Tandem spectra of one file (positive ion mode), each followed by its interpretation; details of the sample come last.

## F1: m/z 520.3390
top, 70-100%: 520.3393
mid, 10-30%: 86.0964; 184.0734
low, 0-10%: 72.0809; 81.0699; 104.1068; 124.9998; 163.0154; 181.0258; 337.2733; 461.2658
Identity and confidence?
C26H51NO7P+; most likely C26H50NO7P as [M+H]+. No structure assigned. Retention time: 817 s.
Assigned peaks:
  m/z 72.0809 C4H10N+
  m/z 81.0699 C6H9+
  m/z 86.0964 C5H12N+
  m/z 104.1068 C5H14NO+
  m/z 124.9998 C2H6O4P+
  m/z 163.0154 C5H8O4P+
  m/z 181.0258 C5H10O5P+
  m/z 184.0734 C5H15NO4P+
  m/z 337.2733 C21H37O3+
  m/z 461.2658 C23H42O7P+
  m/z 520.3393 precursor

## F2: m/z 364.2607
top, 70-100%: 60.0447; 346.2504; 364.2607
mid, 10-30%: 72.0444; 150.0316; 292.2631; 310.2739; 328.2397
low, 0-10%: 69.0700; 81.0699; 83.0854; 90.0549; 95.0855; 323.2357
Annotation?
Losses from the precursor: H2O to 346.2504, 2 H2O to 328.2397. Low-mass fragments fit 95.0855 C7H11+, 72.0444 C3H6NO+, 69.0700 C5H9+, 60.0447 C2H6NO+. Tentative formulas, best first: C18H39NO4P+ 0.37. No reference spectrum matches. Retention time: 818 s.

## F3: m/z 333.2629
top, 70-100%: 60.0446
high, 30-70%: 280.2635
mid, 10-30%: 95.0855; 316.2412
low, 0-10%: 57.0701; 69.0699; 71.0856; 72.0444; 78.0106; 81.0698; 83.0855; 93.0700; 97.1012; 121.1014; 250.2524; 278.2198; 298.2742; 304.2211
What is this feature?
Low-mass fragments fit 121.1014 C9H13+, 97.1012 C7H13+, 95.0855 C7H11+, 83.0855 C6H11+, 81.0698 C6H9+, 72.0444 C3H6NO+, 71.0856 C5H11+, 69.0699 C5H9+, 60.0446 C2H6NO+. No formula scored well. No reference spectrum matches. Retention time: 818 s.

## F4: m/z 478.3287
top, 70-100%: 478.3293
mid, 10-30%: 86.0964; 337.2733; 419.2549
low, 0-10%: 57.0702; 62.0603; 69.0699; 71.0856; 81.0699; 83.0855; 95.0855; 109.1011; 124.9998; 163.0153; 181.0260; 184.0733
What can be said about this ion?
A weak lead: LPC 16:0, C24H50NO7P, [M+H-H2O]+. Retention time: 824 s.
Assigned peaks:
  m/z 57.0702 C4H9+
  m/z 62.0603 C2H8NO+
  m/z 69.0699 C5H9+
  m/z 71.0856 C5H11+
  m/z 81.0699 C6H9+
  m/z 83.0855 C6H11+
  m/z 86.0964 C5H12N+
  m/z 95.0855 C7H11+
  m/z 109.1011 C8H13+
  m/z 124.9998 C2H6O4P+
  m/z 163.0153 C5H8O4P+
  m/z 181.0260 C5H10O5P+
  m/z 184.0733 C5H15NO4P+
  m/z 337.2733 C21H37O3+
  m/z 419.2549 C21H40O6P+
  m/z 478.3293 precursor

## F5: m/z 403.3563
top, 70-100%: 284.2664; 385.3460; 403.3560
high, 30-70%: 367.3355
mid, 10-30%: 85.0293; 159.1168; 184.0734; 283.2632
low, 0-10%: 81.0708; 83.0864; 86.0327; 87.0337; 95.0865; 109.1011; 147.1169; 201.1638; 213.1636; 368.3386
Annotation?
Ion formula C27H47O2+; adduct and structure open. Retention time: 825 s.
Assigned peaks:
  m/z 81.0708 C6H9+
  m/z 83.0864 C6H11+
  m/z 85.0293 C4H5O2+
  m/z 109.1011 C8H13+
  m/z 147.1169 C11H15+
  m/z 159.1168 C12H15+
  m/z 201.1638 C15H21+
  m/z 213.1636 C16H21+
  m/z 283.2632 C18H35O2+
  m/z 367.3355 C27H43+
  m/z 385.3460 C27H45O+
  m/z 403.3560 precursor

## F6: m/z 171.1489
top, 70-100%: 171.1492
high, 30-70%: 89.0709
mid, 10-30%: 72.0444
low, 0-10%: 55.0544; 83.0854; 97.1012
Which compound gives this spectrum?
C9H19N2O+; most likely C9H18N2O as [M+H]+. No structure assigned. Retention time: 825 s.
Structure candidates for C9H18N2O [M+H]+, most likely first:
  3-Cyclohexyl-1,1-dimethylurea, CN(C)C(=O)NC1CCCCC1, p=28%
  something else, p=72%
Assigned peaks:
  m/z 55.0544 C4H7+
  m/z 72.0444 C3H6NO+
  m/z 83.0854 C6H11+
  m/z 89.0709 C3H9N2O+
  m/z 97.1012 C7H13+
  m/z 171.1492 precursor

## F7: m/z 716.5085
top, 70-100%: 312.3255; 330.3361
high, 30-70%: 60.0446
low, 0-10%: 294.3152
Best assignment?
Tentative formulas, best first: C42H70NO8+ 0.88. The first would be C42H69NO8 as [M+H]+. If C42H70NO8+: fragments: 330.3361 C20H44NO2+, 312.3255 C20H42NO+, 294.3152 C20H40N+, 60.0446 C2H6NO+. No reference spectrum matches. Retention time: 827 s.

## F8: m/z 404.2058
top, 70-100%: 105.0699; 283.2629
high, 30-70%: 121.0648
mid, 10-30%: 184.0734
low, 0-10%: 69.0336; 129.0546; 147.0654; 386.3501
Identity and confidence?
C22H30NO6+; most likely C22H26O6 as [M+NH4]+. No structure assigned. This scan alone may not settle the call. Retention time: 828 s.
Structure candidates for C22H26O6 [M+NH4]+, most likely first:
  Cc1ccc(C2OC3COC(c4ccc(C)cc4)OC3C(C(O)CO)O2)cc1, p=42%
  Cc1ccc(C2OCC(C(O)C(O)C3COC(c4ccc(C)cc4)O3)O2)cc1, p=8%
  Cc1ccccc1C1OC2COC(c3ccccc3C)OC2C(C(O)CO)O1, p=4%
  Cc1ccc(C2OCC(C3OC(c4ccc(C)cc4)OC3C(O)CO)O2)cc1, p=3%
  something else, p=43%
Assigned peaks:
  m/z 69.0336 C4H5O+
  m/z 105.0699 C8H9+
  m/z 121.0648 C8H9O+
  m/z 129.0546 C6H9O3+
  m/z 147.0654 C6H11O4+
  m/z 184.0734 C9H12O4+•

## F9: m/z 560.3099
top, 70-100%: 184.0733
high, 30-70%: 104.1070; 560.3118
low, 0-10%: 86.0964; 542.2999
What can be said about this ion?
Low-mass fragments fit 104.1070 C5H14NO+, 86.0964 C5H12N+. Commonly read as 104.1070 (choline), though other structures fit. No formula scored well. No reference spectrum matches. Retention time: 828 s.

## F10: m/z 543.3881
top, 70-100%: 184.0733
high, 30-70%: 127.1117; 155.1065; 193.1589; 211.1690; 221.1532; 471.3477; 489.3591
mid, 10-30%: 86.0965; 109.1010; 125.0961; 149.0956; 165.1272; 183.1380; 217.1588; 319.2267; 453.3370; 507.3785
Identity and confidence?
Low-mass fragments fit 165.1272 C11H17O+, 155.1065 C9H15O2+, 149.0956 C10H13O+, 127.1117 C8H15O+, 125.0961 C8H13O+, 109.1010 C8H13+, 86.0965 C5H12N+. No formula scored well. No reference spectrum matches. Retention time: 829 s.

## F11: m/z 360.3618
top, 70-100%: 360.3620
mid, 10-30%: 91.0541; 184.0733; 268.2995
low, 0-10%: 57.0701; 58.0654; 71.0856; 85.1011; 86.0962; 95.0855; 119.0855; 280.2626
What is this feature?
Low-mass fragments fit 119.0855 C9H11+, 95.0855 C7H11+, 91.0541 C7H7+, 86.0962 C5H12N+, 85.1011 C6H13+, 71.0856 C5H11+, 58.0654 C3H8N+, 57.0701 C4H9+. Commonly read as 91.0541 (benzyl or tropylium), though other structures fit. No formula scored well. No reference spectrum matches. Retention time: 829 s.

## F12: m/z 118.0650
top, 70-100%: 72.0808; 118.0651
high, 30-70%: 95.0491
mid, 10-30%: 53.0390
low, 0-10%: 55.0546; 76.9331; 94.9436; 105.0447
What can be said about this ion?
Ion formula C8H8N+; adduct and structure open. Some main peaks are unassigned, so the spectrum may be mixed. Retention time: 830 s.

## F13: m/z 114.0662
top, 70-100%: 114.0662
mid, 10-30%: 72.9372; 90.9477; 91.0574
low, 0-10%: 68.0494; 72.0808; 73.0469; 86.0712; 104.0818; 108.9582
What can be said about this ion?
Tentative composition C4H8N3O+. This spectrum alone may not be enough to confirm it. Retention time: 831 s.

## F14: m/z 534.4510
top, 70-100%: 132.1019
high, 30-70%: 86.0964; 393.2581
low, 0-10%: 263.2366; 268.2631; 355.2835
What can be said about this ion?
Low-mass fragments fit 132.1019 C6H14NO2+, 86.0964 C5H12N+. No formula scored well. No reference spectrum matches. Retention time: 832 s.

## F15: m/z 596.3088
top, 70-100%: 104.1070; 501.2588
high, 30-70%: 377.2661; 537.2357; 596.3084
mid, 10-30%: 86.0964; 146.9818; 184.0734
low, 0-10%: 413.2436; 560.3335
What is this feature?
Tentative composition C26H53ClNNaO8P+. Another ion of the same compound would help confirm this. Retention time: 838 s.
Assigned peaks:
  m/z 86.0964 C5H12N+
  m/z 104.1070 C5H14NO+
  m/z 537.2357 C23H44ClNaO8P+
  m/z 560.3335 C26H52NNaO8P+
  m/z 596.3084 precursor

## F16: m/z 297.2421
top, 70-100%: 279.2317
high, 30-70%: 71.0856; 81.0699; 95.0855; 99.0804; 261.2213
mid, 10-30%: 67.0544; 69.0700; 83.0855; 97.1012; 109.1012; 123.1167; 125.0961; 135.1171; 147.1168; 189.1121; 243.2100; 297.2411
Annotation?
A weak lead: FA 18:2;O, C18H32O3, [M+H]+. Retention time: 839 s.
Assigned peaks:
  m/z 67.0544 C5H7+
  m/z 69.0700 C5H9+
  m/z 71.0856 C5H11+
  m/z 81.0699 C6H9+
  m/z 83.0855 C6H11+
  m/z 95.0855 C7H11+
  m/z 97.1012 C7H13+
  m/z 99.0804 C6H11O+
  m/z 109.1012 C8H13+
  m/z 123.1167 C9H15+
  m/z 125.0961 C8H13O+
  m/z 135.1171 C10H15+
  m/z 147.1168 C11H15+
  m/z 243.2100 C18H27+
  m/z 261.2213 C18H29O+
  m/z 279.2317 C18H31O2+
  m/z 297.2411 precursor

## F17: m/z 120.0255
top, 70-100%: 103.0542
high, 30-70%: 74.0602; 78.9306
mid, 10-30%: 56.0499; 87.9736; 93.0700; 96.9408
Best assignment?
No formula scored well. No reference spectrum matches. Retention time: 841 s.

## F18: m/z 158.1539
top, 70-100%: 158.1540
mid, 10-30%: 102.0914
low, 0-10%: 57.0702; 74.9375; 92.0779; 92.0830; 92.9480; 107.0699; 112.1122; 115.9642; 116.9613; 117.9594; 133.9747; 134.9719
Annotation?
C9H20NO+; most likely C9H19NO as [M+H]+. No structure assigned. Retention time: 841 s.
Structure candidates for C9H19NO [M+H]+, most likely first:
  N,N-dibutylformamide, CCCCN(C=O)CCCC, p=19%
  N-(2-methylpropyl)pentanamide, CCCCC(=O)NCC(C)C, p=5%
  something else, p=76%
Assigned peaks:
  m/z 57.0702 C4H9+
  m/z 102.0914 C5H12NO+
  m/z 112.1122 C7H14N+
  m/z 158.1540 precursor

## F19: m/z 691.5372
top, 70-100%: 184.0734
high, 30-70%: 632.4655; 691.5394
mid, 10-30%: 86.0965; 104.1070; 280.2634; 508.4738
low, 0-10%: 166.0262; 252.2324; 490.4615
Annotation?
A weak lead: SM 32:1;O3, C37H75N2O7P, [M+H]+. Retention time: 841 s.
Assigned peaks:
  m/z 86.0965 C5H12N+
  m/z 104.1070 C5H14NO+
  m/z 166.0262 C4H9NO4P+
  m/z 184.0734 C5H15NO4P+
  m/z 252.2324 C16H30NO+
  m/z 280.2634 C18H34NO+
  m/z 490.4615 C32H60NO2+
  m/z 508.4738 C32H62NO3+
  m/z 632.4655 C34H67NO7P+
  m/z 691.5394 precursor

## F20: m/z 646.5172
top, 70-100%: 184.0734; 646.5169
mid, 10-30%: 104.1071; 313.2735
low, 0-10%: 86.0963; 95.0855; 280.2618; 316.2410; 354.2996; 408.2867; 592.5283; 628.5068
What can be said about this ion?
A weak lead: PC O-28:0, C36H74NO7P, [M+H-H2O]+. Retention time: 842 s.
Assigned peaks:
  m/z 86.0963 C5H12N+
  m/z 95.0855 C7H11+
  m/z 104.1071 C5H14NO+
  m/z 184.0734 C5H15NO4P+
  m/z 313.2735 C19H37O3+
  m/z 354.2996 C21H40NO3+
  m/z 408.2867 C20H43NO5P+
  m/z 628.5068 C36H71NO5P+
  m/z 646.5169 precursor

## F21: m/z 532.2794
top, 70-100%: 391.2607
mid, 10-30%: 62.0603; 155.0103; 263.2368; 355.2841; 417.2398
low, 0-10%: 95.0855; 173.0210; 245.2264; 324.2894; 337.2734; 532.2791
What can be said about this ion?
Losses from the precursor: C2H8NO4P to 391.2607. Tentative formulas, best first: C22H48NO9P2+ 0.65; C27H44NNaO6P+ 0.17. The first would be C22H47NO9P2 as [M+H]+. If C22H48NO9P2+: main product ions: 417.2398 C21H38O6P+, 391.2607 C20H40O5P+, 355.2841 C21H39O4+, 337.2734 C21H37O3+, 324.2894 C20H38NO2+, 263.2368 C18H31O+, 245.2264 C18H29+, 173.0210 C3H10O6P+, 155.0103 C3H8O5P+, 95.0855 C7H11+, 62.0603 C2H8NO+. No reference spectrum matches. Retention time: 842 s.

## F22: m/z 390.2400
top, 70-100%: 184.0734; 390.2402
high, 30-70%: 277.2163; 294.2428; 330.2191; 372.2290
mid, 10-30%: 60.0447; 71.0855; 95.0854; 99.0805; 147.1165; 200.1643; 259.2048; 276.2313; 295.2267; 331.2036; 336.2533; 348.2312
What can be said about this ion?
Losses from the precursor: H2O to 372.2290, C2H4O2 to 330.2191. Low-mass fragments fit 147.1165 C11H15+, 99.0805 C6H11O+, 95.0854 C7H11+, 71.0855 C5H11+, 60.0447 C2H6NO+. Tentative formulas, best first: C19H37NO5P+ 0.47; C24H33NNaO2+ 0.10. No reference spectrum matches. Retention time: 847 s.

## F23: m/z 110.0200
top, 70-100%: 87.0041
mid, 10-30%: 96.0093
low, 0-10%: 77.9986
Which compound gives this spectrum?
Probably not a sample metabolite as such: magnesium adduct ion, MgC2H4N3O+. Retention time: 849 s.

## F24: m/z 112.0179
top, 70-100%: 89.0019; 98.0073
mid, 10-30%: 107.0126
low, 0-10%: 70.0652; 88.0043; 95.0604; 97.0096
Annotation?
No formula scored well. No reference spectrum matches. Retention time: 849 s.

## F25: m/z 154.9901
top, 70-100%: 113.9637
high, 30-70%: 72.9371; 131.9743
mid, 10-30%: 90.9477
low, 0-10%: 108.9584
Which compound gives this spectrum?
Reads as inorganic or metal-containing ion. Retention time: 850 s.

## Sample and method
Sample origin: Homo sapiens
Method: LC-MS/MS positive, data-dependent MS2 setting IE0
Material: vaginal fluid
Data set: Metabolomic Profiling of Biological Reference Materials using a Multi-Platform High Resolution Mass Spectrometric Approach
Keywords: Metabolomics, Biofluid
